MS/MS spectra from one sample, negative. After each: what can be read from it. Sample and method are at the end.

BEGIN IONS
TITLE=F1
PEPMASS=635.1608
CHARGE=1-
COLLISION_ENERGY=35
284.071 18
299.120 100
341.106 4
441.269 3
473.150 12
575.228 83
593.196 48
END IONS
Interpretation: Composition C29H31O16-; not identified further. This scan alone may not settle the call. Much of the strong signal is not assigned to this ion. tR 49.2 min.

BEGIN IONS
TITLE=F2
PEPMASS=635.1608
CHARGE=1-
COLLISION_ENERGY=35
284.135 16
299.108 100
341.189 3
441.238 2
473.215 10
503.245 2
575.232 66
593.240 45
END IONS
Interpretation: Composition C29H31O16-; not identified further. This scan alone may not settle the call. Much of the strong signal is not assigned to this ion. tR 49.3 min.

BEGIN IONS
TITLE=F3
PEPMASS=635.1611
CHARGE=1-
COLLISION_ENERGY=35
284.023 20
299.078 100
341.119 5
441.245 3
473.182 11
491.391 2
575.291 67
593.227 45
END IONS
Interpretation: Composition C29H31O16-; not identified further. Much of the strong signal is not assigned to this ion. tR 49.3 min.

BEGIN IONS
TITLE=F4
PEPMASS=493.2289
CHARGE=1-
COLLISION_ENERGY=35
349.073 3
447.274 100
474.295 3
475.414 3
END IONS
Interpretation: Ion formula probably C22H37O12-. Another ion of the same compound would help confirm this. Much of the strong signal is not assigned to this ion. tR 49.4 min.

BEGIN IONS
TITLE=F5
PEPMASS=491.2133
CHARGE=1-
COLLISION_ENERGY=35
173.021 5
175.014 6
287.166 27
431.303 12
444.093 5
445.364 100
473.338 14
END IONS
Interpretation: Ion formula probably C22H35O12-. This scan alone may not settle the call. Much of the strong signal is not assigned to this ion. tR 49.4 min.

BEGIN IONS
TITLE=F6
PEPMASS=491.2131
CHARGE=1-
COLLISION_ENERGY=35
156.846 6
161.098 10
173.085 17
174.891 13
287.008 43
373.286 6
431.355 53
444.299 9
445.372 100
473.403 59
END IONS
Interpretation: Ion formula probably C22H35O12-. Much of the strong signal is not assigned to this ion. tR 49.4 min.

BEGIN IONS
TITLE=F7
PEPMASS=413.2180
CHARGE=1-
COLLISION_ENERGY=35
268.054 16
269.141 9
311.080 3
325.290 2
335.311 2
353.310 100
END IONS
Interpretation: Ion formula probably C21H33O8-. This scan alone may not settle the call. Much of the strong signal is not assigned to this ion. tR 49.4 min.

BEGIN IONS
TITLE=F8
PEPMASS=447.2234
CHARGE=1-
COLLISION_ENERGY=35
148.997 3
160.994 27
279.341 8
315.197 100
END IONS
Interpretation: Ion formula probably C21H35O10-. tR 49.5 min.
Annotated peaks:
- m/z 160.994 CH5O9-
- m/z 315.197 C20H27O3- loss of CH8O7

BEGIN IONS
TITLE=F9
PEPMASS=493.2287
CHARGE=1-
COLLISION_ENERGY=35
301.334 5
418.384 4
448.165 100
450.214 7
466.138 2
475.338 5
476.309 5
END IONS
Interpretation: Ion formula probably C22H37O12-. Another ion of the same compound would help confirm this. Much of the strong signal is not assigned to this ion. tR 49.5 min.

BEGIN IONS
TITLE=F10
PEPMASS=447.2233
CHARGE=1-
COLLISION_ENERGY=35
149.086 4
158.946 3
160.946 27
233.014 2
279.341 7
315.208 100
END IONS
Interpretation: Ion formula probably C21H35O10-. This scan alone may not settle the call. Much of the strong signal is not assigned to this ion. tR 49.5 min.

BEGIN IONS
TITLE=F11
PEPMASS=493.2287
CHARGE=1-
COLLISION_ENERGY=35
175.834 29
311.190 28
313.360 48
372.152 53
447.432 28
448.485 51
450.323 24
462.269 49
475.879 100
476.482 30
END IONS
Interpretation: Ion formula probably C22H37O12-. Another ion of the same compound would help confirm this. Much of the strong signal is not assigned to this ion. tR 49.5 min.

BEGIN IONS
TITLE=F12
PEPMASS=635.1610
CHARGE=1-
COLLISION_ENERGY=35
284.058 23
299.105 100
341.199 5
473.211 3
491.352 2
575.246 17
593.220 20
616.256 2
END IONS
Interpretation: Ion formula probably C29H31O16-. Another ion of the same compound would help confirm this. tR 49.7 min.

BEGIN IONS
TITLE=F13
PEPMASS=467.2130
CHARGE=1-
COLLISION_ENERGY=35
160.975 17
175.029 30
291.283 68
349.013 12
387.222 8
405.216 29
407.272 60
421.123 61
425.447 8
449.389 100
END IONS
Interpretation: Ion formula probably C20H35O12-. Much of the strong signal is not assigned to this ion. tR 49.7 min.

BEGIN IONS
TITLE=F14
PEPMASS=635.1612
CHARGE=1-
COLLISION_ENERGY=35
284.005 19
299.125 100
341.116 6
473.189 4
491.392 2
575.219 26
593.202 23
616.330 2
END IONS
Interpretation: Ion formula probably C29H31O16-. Another ion of the same compound would help confirm this. Much of the strong signal is not assigned to this ion. tR 49.7 min.

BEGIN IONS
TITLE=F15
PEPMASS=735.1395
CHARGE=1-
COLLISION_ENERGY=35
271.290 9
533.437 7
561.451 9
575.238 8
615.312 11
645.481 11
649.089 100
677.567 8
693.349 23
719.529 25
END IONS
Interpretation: Formula candidates: C25H36O23P- (score 0.10, explains 19%). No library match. tR 49.7 min.

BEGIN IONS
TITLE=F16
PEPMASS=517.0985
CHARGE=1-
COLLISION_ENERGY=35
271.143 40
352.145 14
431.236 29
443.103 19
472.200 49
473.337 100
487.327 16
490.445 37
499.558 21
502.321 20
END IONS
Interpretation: Ion formula probably C24H21O13-. This scan alone may not settle the call. Much of the strong signal is not assigned to this ion. tR 49.9 min.

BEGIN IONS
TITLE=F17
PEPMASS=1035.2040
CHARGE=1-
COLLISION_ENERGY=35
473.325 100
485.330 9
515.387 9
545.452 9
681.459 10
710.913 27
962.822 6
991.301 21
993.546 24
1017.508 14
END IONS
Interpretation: Ion formula probably C48H43O26-. This scan alone may not settle the call. tR 49.9 min.

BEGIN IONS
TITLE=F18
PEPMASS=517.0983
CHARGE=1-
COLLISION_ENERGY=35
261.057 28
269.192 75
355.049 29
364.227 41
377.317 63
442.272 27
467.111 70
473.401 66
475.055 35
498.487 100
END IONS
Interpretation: Ion formula probably C24H21O13-. This scan alone may not settle the call. Much of the strong signal is not assigned to this ion. tR 49.9 min.

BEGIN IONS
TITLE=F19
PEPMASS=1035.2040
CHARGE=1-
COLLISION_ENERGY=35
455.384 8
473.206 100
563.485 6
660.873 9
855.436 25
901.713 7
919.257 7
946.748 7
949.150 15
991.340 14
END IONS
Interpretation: Ion formula probably C48H43O26-. This scan alone may not settle the call. tR 49.9 min.

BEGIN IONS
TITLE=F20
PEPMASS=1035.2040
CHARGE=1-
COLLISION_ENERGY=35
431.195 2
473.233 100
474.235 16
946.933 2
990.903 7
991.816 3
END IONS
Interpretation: Ion formula probably C48H43O26-. tR 50.0 min.
Annotated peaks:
- m/z 473.233 C30H33O5-

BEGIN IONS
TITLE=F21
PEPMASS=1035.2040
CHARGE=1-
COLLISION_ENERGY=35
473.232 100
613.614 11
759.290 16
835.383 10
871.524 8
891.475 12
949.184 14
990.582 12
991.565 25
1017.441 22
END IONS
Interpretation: Ion formula probably C48H43O26-. tR 50.0 min.

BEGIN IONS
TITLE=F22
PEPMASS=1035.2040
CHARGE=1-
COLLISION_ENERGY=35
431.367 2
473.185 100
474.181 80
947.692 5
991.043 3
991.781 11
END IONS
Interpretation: Ion formula probably C48H43O26-. This scan alone may not settle the call. tR 50.0 min.

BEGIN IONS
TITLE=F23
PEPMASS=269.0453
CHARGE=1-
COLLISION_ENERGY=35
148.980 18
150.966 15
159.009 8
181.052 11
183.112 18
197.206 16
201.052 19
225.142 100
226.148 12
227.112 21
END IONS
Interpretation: Ion formula probably C15H9O5-. This scan alone may not settle the call. Much of the strong signal is not assigned to this ion. tR 50.0 min.

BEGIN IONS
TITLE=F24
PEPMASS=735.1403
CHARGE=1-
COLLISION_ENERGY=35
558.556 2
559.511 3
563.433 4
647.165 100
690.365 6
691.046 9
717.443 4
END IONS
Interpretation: Formula candidates: C32H31O20- (score 0.42, explains 34%). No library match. tR 50.0 min.

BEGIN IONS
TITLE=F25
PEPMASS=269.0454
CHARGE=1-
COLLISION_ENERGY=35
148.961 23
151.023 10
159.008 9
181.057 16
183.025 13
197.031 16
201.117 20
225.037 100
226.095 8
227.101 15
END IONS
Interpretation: Ion formula probably C15H9O5-. Much of the strong signal is not assigned to this ion. tR 50.0 min.

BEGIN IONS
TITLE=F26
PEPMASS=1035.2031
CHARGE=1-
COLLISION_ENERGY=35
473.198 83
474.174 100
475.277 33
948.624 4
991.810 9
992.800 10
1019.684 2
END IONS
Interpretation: Ion formula probably C48H43O26-. This scan alone may not settle the call. tR 50.0 min.

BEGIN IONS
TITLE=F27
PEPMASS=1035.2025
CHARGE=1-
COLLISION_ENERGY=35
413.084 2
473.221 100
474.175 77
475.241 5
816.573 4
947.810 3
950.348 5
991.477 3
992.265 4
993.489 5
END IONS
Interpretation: Ion formula probably C48H43O26-. This scan alone may not settle the call. tR 50.0 min.

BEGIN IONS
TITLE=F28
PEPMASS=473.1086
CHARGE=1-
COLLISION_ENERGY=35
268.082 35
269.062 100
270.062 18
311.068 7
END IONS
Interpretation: Formula candidates: C15H27N2O11P2- (score 0.19, explains 89%). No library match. tR 50.1 min.

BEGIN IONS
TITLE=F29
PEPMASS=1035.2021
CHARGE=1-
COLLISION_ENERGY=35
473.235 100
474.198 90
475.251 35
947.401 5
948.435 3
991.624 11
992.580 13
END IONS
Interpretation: Ion formula probably C48H43O26-. This scan alone may not settle the call. tR 50.1 min.
Annotated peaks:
- m/z 473.235 C30H33O5-
- m/z 474.198 C36H26O-•

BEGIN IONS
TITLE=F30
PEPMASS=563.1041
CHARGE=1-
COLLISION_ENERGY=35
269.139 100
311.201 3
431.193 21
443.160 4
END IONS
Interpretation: Ion formula probably C25H23O15-. This scan alone may not settle the call. tR 50.1 min.

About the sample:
Listed for the study as a whole: Petroselinum crispum, blank sample
Mass spectrometer: LTQ-FT (Thermo Fisher Scientific)
This injection: organism: Petroselinum crispum; cultivar: Paramount; treatment: cultivation shelf grown, 34S labeled
Dataset: LC-MS analysis of parsley
